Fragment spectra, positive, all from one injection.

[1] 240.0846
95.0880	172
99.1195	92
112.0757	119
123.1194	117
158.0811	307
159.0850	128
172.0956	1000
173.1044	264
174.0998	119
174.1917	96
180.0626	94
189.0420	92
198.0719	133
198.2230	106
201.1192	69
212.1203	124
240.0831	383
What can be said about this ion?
Tentative composition C9H15NNaO5+. Another ion of the same compound would help confirm this. Retention time: 8.9 min.

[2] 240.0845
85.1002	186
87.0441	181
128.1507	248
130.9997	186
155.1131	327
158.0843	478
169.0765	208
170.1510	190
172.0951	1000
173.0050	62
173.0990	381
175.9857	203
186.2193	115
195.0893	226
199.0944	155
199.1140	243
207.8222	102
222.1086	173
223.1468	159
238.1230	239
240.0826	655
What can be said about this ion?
Small ions: 87.0441 C4H7O2+, 85.1002 C6H13+. Formula: undetermined. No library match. Retention time: 8.9 min.

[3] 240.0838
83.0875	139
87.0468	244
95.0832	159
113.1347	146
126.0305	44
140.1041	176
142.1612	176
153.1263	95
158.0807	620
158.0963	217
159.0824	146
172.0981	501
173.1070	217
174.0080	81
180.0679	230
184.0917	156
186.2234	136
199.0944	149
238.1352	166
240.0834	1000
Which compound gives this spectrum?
Formula: undetermined. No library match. Retention time: 8.9 min.

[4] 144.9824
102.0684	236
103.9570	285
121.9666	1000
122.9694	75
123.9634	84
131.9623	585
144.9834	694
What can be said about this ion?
Reads as iron adduct ion (FeC3H7NO2+). This scan alone may not settle the call. Retention time: 8.9 min.

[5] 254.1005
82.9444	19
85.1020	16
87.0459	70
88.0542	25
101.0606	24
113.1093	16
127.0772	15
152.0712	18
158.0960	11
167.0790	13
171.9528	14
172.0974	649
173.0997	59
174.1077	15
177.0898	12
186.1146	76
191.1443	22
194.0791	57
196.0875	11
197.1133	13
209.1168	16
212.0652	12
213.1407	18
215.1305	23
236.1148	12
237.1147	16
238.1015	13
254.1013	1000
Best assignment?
Ion C10H17NNaO5+, likely [M+Na]+ of C10H17NO5; structure open. Likely class: Carboxylic acids and derivatives. This scan alone may not settle the call. Retention time: 8.9 min.
Structure candidates for C10H17NO5 [M+Na]+, most likely first: 2-[acetyl(2-acetyloxyethyl)amino]ethyl acetate, CC(=O)OCCN(CCOC(C)=O)C(C)=O: 28%; CC(=O)OC1CN2CCC(O)C2C(O)C1O: 5%; (2-acetamido-3-acetyloxy-2-methylpropyl) acetate, CC(=O)NC(C)(COC(C)=O)COC(C)=O: 4%; CC(=O)OC1CCN2CC(O)C(O)C(O)C12: 3%; none of these: 60%

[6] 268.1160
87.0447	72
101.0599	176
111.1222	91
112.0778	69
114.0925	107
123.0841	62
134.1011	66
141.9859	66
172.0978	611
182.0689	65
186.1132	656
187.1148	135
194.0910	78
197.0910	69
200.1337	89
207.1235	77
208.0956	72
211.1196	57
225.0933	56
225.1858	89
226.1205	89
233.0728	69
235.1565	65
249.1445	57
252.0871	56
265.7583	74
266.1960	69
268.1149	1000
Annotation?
Precursor loses C2H4O2 to 208.0956. Tentative composition C11H19NNaO5+. This scan alone may not settle the call. Retention time: 9.0 min.
Structure candidates for C11H19NO5 [M+Na]+, most likely first: CC(=O)OCCCN(CCOC(C)=O)C(C)=O (in silico): 8%; 2-(2-propanoyloxypropanoylamino)ethyl propanoate, CCC(=O)OCCNC(=O)C(C)OC(=O)CC: 4%; CC(=O)OCCN1CCC(O)C1COC(C)=O: 3%; none of these: 85%

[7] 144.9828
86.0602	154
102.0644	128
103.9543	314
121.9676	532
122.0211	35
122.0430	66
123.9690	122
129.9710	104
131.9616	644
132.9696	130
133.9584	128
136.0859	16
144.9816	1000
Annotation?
Reads as iron adduct ion (FeC3H7NO2+). Retention time: 9.0 min.

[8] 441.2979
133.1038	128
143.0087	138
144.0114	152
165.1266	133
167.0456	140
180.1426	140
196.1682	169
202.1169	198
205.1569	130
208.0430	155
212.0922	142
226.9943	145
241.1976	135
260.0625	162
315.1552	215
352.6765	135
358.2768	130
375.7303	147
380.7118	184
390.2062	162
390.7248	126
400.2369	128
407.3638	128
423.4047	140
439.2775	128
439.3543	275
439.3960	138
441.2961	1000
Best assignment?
Tentative composition C26H42NaO4+. This scan alone may not settle the call. Much of the strong signal is not assigned to this ion. Retention time: 9.0 min.

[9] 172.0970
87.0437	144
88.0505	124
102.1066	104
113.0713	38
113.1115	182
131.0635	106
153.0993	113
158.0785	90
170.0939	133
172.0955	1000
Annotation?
Tentative composition C8H14NO3+. Retention time: 9.0 min.

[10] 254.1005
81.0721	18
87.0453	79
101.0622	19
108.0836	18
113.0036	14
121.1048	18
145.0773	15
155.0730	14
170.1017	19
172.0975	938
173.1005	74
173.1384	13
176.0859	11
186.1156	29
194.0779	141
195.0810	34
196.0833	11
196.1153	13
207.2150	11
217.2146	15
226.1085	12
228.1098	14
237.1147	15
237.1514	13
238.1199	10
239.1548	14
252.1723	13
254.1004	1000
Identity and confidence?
Precursor loses C2H4O2 to 194.0779. Ion C10H17NNaO5+, likely [M+Na]+ of C10H17NO5; structure open. Likely class: Carboxylic acids and derivatives. This scan alone may not settle the call. Retention time: 9.0 min.
Structure candidates for C10H17NO5 [M+Na]+, most likely first: 2-[acetyl(2-acetyloxyethyl)amino]ethyl acetate, CC(=O)OCCN(CCOC(C)=O)C(C)=O: 28%; CC(=O)OC1CN2CCC(O)C2C(O)C1O: 5%; (2-acetamido-3-acetyloxy-2-methylpropyl) acetate, CC(=O)NC(C)(COC(C)=O)COC(C)=O: 4%; CC(=O)OC1CCN2CC(O)C(O)C(O)C12: 3%; none of these: 60%

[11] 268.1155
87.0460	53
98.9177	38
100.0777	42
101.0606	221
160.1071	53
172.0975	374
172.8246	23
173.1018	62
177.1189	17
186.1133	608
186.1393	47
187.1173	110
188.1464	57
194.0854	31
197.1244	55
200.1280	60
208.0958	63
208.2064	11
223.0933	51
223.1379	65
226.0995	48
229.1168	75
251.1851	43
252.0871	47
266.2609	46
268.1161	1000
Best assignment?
Tentative composition C11H19NNaO5+. This scan alone may not settle the call. Retention time: 9.0 min.
Structure candidates for C11H19NO5 [M+Na]+, most likely first: CC(=O)OCCCN(CCOC(C)=O)C(C)=O (in silico): 8%; 2-(2-propanoyloxypropanoylamino)ethyl propanoate, CCC(=O)OCCNC(=O)C(C)OC(=O)CC: 4%; CC(=O)OCCN1CCC(O)C1COC(C)=O: 3%; none of these: 85%

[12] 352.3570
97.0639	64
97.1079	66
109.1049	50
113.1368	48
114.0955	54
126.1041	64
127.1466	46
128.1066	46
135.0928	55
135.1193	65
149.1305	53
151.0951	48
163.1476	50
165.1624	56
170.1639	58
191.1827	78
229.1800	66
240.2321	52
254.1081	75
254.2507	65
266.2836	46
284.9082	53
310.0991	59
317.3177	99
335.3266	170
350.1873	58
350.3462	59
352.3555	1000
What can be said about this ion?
Tentative composition C23H46NO+. This scan alone may not settle the call. Retention time: 9.0 min.

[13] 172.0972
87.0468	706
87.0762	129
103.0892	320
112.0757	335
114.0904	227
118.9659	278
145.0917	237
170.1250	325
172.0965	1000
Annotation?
Precursor loses C2H4O2 to 112.0757. Tentative composition C8H14NO3+. Retention time: 9.0 min.

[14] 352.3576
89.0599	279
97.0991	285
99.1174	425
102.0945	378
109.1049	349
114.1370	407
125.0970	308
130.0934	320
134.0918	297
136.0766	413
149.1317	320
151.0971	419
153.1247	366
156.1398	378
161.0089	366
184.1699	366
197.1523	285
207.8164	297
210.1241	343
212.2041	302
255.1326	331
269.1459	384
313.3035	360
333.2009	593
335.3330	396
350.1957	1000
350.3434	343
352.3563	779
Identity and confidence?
The ion is C23H46NO+. This scan alone may not settle the call. Much of the strong signal is not assigned to this ion. Retention time: 9.0 min.

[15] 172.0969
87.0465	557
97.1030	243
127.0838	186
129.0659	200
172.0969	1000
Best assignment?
Tentative composition C8H14NO3+. Retention time: 9.0 min.

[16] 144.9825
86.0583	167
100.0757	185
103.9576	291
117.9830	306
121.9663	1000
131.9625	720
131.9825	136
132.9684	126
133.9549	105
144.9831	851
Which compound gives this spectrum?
Reads as inorganic or metal-containing ion. Retention time: 9.0 min.

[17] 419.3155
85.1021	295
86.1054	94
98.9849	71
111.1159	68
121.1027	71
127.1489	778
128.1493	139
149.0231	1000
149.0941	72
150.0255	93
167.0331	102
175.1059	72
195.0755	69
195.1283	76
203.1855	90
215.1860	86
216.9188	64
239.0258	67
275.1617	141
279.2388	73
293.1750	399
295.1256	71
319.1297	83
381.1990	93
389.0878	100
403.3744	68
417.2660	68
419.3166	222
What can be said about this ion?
The ion is C26H43O4+. Likely class: Benzene and substituted derivatives. This scan alone may not settle the call. Retention time: 9.0 min.
Structure candidates for C26H42O4 [M+H]+, most likely first: Diisononyl phthalate, CC(C)CCCCCCOC(=O)c1ccccc1C(=O)OCCCCCCC(C)C: 7%; Octyl decyl phthalate, CCCCCCCCCCOC(=O)c1ccccc1C(=O)OCCCCCCCC: 4%; none of these: 89%

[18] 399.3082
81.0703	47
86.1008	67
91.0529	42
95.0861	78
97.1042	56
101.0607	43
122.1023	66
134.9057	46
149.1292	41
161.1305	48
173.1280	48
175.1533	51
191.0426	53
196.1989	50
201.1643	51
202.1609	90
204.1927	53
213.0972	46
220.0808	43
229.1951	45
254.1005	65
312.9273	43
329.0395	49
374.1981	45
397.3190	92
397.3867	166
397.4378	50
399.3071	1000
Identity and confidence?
Small ions: 101.0607 C5H9O2+, 95.0861 C7H11+, 81.0703 C6H9+. Formula: undetermined. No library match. Retention time: 9.0 min.

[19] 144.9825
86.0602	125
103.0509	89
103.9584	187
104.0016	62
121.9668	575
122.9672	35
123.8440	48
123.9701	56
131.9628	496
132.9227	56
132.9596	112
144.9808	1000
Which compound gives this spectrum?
Reads as inorganic or metal-containing ion. Retention time: 9.0 min.

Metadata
Species: Homo sapiens
Mass spectrometer: maXis
Preparation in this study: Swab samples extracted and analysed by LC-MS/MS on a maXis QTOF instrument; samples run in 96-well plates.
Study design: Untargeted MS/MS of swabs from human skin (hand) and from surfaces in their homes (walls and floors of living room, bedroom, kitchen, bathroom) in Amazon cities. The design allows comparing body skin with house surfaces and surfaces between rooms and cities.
Material: skin of right hand
Dataset: Amazon skin and environmental samples
